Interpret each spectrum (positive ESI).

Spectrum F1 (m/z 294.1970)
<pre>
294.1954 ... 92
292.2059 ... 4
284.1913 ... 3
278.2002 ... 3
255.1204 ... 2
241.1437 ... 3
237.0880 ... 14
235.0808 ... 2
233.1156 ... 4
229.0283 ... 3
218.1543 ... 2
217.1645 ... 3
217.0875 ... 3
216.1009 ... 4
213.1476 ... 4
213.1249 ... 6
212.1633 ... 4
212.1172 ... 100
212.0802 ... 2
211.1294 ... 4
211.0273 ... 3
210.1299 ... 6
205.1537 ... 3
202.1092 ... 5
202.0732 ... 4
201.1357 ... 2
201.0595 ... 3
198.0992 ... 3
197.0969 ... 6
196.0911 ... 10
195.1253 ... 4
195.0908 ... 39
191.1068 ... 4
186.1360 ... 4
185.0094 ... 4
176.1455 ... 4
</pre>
Composition C19H24N3+; not identified further. This scan alone may not settle the call. (p = 0.90). tR 281 s.
Peaks: m/z 294.1954 C19H24N3+ precursor; m/z 212.1172 C13H14N3+ (loss of C6H10); m/z 195.0908 C13H11N2+ (loss of C6H13N)

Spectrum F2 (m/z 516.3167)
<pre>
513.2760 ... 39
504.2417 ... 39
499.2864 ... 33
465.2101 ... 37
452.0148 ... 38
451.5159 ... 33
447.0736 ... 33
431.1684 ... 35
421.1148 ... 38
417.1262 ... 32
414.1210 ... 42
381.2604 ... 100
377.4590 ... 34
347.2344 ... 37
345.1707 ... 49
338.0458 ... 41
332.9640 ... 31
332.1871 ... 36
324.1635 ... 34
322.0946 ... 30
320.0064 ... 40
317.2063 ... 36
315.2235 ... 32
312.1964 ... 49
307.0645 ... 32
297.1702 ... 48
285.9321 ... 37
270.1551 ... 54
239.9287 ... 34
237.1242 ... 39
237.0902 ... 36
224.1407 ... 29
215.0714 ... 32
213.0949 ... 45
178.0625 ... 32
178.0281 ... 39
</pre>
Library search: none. No formula scored well. tR 237 s.

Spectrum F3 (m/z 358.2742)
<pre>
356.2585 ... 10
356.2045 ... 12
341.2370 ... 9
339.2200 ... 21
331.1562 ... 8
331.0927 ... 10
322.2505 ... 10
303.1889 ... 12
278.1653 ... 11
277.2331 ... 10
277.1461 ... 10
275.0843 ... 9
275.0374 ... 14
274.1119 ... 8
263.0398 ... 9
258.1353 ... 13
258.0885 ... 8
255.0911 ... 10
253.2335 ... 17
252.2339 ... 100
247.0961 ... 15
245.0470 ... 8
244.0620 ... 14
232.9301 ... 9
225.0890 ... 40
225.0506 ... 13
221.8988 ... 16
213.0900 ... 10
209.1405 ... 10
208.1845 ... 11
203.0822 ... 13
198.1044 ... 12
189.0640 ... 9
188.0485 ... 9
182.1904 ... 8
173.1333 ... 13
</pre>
Best ion formula, uncertain: C23H36NO2+. This scan alone may not settle the call. Much of the strong signal is not assigned to this ion. tR 278 s.

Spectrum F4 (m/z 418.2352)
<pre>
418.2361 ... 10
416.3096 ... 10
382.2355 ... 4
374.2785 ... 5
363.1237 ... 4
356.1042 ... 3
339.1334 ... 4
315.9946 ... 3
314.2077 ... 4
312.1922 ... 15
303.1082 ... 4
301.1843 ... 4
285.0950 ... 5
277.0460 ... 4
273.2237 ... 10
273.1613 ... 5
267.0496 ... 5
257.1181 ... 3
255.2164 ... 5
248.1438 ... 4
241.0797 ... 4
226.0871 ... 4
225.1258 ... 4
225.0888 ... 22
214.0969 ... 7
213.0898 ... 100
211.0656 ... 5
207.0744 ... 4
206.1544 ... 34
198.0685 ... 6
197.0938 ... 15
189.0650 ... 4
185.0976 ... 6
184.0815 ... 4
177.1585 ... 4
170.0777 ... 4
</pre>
Best ion formula, uncertain: C27H32NO3+. This scan alone may not settle the call. tR 298 s.

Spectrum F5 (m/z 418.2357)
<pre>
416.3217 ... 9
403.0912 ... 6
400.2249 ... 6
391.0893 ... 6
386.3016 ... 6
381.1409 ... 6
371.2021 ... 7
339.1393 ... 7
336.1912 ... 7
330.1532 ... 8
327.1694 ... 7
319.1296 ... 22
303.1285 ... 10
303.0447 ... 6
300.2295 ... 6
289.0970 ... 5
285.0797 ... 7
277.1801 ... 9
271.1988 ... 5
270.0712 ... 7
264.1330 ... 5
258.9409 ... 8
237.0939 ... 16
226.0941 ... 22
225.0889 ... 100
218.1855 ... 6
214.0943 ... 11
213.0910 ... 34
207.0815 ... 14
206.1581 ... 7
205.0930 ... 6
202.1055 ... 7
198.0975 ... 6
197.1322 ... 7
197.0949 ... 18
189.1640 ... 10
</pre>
Best ion formula, uncertain: C27H32NO3+. This scan alone may not settle the call. tR 300 s.

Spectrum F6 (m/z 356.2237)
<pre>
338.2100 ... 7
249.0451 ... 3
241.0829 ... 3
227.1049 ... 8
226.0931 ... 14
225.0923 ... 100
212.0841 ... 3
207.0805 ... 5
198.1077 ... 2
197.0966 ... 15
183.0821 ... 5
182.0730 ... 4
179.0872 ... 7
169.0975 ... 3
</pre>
Best ion formula, uncertain: C22H30NO3+. This scan alone may not settle the call. tR 246 s.

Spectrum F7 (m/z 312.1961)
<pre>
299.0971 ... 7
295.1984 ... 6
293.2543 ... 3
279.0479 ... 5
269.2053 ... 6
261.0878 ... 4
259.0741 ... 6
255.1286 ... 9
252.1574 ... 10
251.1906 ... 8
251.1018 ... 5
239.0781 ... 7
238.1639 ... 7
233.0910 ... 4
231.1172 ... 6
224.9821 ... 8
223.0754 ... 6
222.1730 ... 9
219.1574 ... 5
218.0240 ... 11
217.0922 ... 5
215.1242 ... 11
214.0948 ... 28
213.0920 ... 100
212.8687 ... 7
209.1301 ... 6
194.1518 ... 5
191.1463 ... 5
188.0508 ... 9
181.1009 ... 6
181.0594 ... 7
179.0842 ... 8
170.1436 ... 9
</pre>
Best ion formula, uncertain: C20H26NO2+. This scan alone may not settle the call. tR 267 s.

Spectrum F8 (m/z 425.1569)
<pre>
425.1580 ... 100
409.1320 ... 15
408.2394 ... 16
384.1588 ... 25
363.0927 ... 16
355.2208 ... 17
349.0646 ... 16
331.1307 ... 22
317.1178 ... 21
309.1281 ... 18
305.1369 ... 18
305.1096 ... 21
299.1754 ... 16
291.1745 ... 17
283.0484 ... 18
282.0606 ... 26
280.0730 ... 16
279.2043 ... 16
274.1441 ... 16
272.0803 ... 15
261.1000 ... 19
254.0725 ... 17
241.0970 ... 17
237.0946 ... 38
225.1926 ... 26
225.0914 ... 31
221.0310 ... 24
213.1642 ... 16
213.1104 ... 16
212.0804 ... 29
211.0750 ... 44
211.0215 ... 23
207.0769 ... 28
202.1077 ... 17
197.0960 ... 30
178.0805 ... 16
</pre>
Best ion formula, uncertain: C22H26NaO7+. This scan alone may not settle the call. tR 304 s.

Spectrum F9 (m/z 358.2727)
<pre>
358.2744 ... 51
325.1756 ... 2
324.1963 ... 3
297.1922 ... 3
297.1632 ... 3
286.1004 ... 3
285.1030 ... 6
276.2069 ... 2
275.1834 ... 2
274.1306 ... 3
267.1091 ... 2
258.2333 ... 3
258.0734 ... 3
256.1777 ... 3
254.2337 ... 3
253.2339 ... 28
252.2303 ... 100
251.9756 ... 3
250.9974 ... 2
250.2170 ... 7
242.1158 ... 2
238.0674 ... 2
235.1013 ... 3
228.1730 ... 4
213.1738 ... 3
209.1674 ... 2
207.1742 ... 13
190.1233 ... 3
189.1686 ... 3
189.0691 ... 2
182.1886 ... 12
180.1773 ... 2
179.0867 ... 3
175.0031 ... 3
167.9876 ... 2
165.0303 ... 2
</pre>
Best ion formula, uncertain: C23H36NO2+. This scan alone may not settle the call. tR 295 s.

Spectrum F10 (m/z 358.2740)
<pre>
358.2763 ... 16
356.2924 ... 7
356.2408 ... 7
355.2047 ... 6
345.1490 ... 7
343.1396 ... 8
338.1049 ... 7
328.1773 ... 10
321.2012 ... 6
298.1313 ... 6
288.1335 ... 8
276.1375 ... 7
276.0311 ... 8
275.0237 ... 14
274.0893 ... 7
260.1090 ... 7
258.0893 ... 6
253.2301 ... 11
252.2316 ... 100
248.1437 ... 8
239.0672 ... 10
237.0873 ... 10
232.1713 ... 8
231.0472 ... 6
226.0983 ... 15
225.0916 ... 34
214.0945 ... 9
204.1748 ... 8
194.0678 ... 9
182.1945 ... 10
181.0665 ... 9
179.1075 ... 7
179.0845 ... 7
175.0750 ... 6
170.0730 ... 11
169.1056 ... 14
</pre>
Best ion formula, uncertain: C23H36NO2+. (p = 0.60). tR 279 s.
Peaks: m/z 358.2763 C23H36NO2+ precursor; m/z 252.2316 C16H30NO+ (loss of C7H6O); m/z 204.1748 C14H22N+ (loss of C9H14O2); m/z 179.1075 C11H15O2+ (loss of C12H21N); m/z 179.0845 C14H11+ (loss of C9H25NO2); m/z 175.0750 C11H11O2+ (loss of C12H25N); m/z 170.0730 C12H10O+•

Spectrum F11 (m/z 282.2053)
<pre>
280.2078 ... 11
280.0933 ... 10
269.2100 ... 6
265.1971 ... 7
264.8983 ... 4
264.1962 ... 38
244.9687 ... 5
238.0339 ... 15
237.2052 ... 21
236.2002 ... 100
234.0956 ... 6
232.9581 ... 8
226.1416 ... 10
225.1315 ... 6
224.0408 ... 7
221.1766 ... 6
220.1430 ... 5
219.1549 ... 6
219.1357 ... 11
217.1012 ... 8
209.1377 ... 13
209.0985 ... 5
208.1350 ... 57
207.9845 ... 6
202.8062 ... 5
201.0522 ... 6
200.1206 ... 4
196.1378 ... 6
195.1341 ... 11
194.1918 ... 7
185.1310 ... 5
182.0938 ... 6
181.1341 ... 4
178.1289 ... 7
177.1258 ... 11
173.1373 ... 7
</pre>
Best ion formula, uncertain: C16H28NO3+. tR 302 s.

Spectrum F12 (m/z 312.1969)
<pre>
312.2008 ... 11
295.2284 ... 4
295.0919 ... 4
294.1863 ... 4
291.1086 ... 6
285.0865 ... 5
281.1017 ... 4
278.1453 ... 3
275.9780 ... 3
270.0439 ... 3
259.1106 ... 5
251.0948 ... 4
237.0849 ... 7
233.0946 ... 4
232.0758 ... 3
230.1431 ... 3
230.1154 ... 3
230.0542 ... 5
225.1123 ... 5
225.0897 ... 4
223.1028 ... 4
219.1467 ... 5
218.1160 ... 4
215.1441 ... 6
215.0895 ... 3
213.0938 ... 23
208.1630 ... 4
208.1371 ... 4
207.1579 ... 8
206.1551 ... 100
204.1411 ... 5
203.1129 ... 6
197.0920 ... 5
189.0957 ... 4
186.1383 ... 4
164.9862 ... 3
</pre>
Best ion formula, uncertain: C17H27FNO3+. (p = 0.66). tR 260 s.
Peaks: m/z 215.1441 C12H20FO2+ (loss of C5H7NO); m/z 206.1551 C10H21FNO2+ (loss of C7H6O)

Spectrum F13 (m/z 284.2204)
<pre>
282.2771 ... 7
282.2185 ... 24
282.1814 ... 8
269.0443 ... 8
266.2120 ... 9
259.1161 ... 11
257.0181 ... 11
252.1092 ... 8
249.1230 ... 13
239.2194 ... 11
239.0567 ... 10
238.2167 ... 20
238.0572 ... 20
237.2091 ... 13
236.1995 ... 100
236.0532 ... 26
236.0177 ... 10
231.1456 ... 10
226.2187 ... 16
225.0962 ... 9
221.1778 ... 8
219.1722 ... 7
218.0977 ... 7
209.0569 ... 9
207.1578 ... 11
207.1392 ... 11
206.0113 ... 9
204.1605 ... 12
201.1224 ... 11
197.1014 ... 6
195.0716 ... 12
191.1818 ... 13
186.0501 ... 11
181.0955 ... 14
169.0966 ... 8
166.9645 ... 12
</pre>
Best ion formula, uncertain: C16H30NO3+. This scan alone may not settle the call. tR 300 s.

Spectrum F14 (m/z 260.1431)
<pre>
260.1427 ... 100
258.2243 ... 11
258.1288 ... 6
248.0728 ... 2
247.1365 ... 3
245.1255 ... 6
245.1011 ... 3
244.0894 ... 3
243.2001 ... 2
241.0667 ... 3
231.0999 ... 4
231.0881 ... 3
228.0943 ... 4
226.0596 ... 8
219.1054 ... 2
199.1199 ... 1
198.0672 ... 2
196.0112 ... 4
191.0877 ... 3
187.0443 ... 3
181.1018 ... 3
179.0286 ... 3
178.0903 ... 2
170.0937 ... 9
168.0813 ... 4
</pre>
Composition C19H18N+; not identified further. This scan alone may not settle the call. tR 302 s.

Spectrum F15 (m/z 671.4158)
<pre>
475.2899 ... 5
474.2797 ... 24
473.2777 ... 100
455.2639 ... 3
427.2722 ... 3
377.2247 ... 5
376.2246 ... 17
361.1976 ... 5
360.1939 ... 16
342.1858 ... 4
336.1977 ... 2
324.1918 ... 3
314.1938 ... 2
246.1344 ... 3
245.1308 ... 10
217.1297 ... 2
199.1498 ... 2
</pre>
[M+H]+ of C35H54N6O7; a weak lead is CC(C)CC(NC(=O)C(Cc1ccccc1)NC(=O)C1CCCN1C(=O)C1CCCN1C(=O)C(NC(=O)C(N)C(C)C)C(C)C)C(=O)O or something close to it. Class: Polypeptides. (p = 0.56). tR 243 s.
Peaks: m/z 475.2899 C25H39N4O5+ (loss of C10H16N2O2)
Chance of each structure for C35H54N6O7 [M+H]+: CC(C)CC(NC(=O)C(Cc1ccccc1)NC(=O)C1CCCN1C(=O)C1CCCN1C(=O)C(NC(=O)C(N)C(C)C)C(C)C)C(=O)O: 0.56; CCC(C)C(NC(=O)C(Cc1ccccc1)NC(=O)C1CCCN1C(=O)C1CCCN1C(=O)C(NC(=O)C(N)C(C)C)C(C)C)C(=O)O (in silico): 0.05; other: 0.39

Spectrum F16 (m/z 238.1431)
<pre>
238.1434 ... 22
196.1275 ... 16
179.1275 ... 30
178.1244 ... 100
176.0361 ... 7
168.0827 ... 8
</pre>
Composition C13H20NO3+; not identified further. This scan alone may not settle the call. tR 296 s.

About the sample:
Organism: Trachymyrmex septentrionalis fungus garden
Acquired on: maXis
Method: C18 reversed phase, ESI, maXis Q-TOF
Material: fungus garden
Extract: dichloromethane/methanol
Dataset: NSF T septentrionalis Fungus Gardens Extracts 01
